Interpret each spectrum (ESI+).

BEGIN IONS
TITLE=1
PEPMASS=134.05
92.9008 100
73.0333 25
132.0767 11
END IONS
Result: Likely inorganic or metal-containing ion. This scan alone may not settle the call. Retention time: 239 s.

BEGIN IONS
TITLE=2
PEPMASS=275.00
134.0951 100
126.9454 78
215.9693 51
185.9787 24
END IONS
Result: Likely inorganic or metal-containing ion. This scan alone may not settle the call. Retention time: 241 s.

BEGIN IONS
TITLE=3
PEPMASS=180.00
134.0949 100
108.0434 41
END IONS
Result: Likely inorganic or metal-containing ion. This scan alone may not settle the call. Retention time: 258 s.

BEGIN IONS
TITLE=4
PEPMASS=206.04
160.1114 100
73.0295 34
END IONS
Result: Likely inorganic or metal-containing ion. This scan alone may not settle the call. Retention time: 273 s.

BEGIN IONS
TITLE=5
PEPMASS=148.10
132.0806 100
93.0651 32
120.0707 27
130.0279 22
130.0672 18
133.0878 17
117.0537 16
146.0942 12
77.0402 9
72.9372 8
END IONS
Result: Likely inorganic or metal-containing ion. This scan alone may not settle the call. Retention time: 247 s.

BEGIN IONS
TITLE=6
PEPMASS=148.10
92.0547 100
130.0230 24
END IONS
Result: Likely inorganic or metal-containing ion. This scan alone may not settle the call. Retention time: 257 s.

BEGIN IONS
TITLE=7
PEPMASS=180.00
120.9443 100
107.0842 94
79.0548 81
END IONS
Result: Likely inorganic or metal-containing ion. This scan alone may not settle the call. Retention time: 256 s.

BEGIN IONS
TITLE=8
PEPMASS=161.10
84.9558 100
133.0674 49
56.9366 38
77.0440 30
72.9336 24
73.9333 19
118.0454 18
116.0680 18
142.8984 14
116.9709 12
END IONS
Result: Likely inorganic or metal-containing ion. This scan alone may not settle the call. Retention time: 271 s.

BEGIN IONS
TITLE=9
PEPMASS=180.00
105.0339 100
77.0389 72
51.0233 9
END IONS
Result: Likely inorganic or metal-containing ion. This scan alone may not settle the call. Retention time: 287 s.

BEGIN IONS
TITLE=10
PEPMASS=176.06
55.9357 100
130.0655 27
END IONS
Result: Likely inorganic or metal-containing ion. This scan alone may not settle the call. Retention time: 285 s.

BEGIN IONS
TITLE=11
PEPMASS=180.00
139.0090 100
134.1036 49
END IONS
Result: Likely inorganic or metal-containing ion. This scan alone may not settle the call. Retention time: 253 s.

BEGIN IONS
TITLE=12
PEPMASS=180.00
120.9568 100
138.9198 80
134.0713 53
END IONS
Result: Likely inorganic or metal-containing ion. This scan alone may not settle the call. Retention time: 230 s.

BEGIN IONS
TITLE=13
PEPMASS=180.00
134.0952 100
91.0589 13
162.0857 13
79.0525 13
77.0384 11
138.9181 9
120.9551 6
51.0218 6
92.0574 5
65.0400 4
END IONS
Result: Likely inorganic or metal-containing ion. This scan alone may not settle the call. Retention time: 245 s.

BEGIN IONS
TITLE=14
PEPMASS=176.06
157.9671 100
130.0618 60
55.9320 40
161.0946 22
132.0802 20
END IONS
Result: Likely inorganic or metal-containing ion. This scan alone may not settle the call. Retention time: 252 s.

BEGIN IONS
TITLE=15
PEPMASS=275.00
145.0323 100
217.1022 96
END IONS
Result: Likely inorganic or metal-containing ion. This scan alone may not settle the call. Retention time: 282 s.

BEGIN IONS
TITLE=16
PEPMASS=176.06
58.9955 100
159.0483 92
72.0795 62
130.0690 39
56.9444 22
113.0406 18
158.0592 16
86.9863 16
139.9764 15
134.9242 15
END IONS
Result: Likely inorganic or metal-containing ion. This scan alone may not settle the call. Retention time: 228 s.

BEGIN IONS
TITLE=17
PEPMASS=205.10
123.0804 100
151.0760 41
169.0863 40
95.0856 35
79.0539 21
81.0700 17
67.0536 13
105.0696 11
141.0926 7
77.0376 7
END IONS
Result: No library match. Formula: undetermined. Fragments with one fitting formula: 105.0696 C8H9+, 95.0856 C7H11+, 81.0700 C6H9+, 79.0539 C6H7+. Retention time: 250 s.

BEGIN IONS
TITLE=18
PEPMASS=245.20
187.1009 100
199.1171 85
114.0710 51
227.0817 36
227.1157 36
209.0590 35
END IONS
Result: Likely inorganic or metal-containing ion. This scan alone may not settle the call. Retention time: 251 s.

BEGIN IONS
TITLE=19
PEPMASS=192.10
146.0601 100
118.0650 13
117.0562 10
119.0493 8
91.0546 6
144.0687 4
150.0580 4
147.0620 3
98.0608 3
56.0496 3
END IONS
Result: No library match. Formula: undetermined. Fragments with one fitting formula: 118.0650 C8H8N+. The spectrum may be mixed. Retention time: 250 s.

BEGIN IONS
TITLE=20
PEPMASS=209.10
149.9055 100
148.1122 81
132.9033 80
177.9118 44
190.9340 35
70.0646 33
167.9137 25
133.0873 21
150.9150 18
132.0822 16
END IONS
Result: Likely inorganic or metal-containing ion. This scan alone may not settle the call. Retention time: 248 s.

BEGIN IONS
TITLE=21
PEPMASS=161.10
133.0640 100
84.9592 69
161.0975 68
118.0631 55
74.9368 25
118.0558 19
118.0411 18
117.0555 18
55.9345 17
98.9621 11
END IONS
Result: Likely inorganic or metal-containing ion. This scan alone may not settle the call. Retention time: 242 s.

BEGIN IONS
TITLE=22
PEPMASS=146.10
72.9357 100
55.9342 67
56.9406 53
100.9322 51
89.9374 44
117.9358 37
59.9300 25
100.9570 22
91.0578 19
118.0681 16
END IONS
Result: Likely inorganic or metal-containing ion. Retention time: 283 s.

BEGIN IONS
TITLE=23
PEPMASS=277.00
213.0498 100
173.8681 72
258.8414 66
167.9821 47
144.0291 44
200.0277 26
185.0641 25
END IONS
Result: Likely inorganic or metal-containing ion. This scan alone may not settle the call. Retention time: 284 s.

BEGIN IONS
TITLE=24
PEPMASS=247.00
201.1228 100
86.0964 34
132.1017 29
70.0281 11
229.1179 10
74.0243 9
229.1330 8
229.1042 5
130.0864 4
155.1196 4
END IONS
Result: Likely inorganic or metal-containing ion. This scan alone may not settle the call. Retention time: 235 s.

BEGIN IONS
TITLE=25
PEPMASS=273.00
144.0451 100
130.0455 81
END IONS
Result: Likely inorganic or metal-containing ion. This scan alone may not settle the call. Retention time: 269 s.

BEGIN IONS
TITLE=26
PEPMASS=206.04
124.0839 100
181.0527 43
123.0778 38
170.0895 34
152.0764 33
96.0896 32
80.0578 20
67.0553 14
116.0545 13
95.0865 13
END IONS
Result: Likely siloxane background ion. This scan alone may not settle the call. Retention time: 252 s.

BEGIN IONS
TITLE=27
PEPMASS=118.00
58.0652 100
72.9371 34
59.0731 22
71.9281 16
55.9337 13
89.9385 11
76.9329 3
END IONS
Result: Likely inorganic or metal-containing ion. Retention time: 263 s.

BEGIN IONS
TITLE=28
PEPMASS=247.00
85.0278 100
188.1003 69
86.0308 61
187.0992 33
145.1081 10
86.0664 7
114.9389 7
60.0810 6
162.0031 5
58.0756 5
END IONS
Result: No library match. Formula: undetermined. Retention time: 274 s.

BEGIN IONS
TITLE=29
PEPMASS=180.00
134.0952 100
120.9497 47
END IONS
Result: Likely inorganic or metal-containing ion. This scan alone may not settle the call. Retention time: 264 s.

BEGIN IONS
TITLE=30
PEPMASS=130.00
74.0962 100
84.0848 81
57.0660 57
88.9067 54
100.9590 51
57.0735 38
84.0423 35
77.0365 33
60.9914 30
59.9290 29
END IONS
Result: Likely inorganic or metal-containing ion. This scan alone may not settle the call. Retention time: 282 s.

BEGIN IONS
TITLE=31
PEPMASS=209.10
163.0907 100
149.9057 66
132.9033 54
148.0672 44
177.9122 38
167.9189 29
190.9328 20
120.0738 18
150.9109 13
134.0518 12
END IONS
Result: Likely inorganic or metal-containing ion. This scan alone may not settle the call. Retention time: 282 s.

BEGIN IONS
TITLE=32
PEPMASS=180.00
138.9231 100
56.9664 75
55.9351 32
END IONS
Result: Likely inorganic or metal-containing ion. This scan alone may not settle the call. Retention time: 269 s.

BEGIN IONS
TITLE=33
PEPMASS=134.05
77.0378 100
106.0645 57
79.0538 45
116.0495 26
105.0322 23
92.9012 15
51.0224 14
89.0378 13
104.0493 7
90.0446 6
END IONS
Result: Likely inorganic or metal-containing ion. This scan alone may not settle the call. Retention time: 273 s.

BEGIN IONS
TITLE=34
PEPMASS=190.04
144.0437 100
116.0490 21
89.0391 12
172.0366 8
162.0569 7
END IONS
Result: Likely inorganic or metal-containing ion. This scan alone may not settle the call. Retention time: 249 s.

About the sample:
Organism: Mus musculus
MS platform: ABI Sciex 5600 TripleTOF
This injection: treatment: none (chow diet); material: serum; genotype: Ahr knockout (Ahr-/-); chromatography: Reversed phase; ACQUITY UPLC BEH C18 (100 x 2.1mm,1.7um)
Study: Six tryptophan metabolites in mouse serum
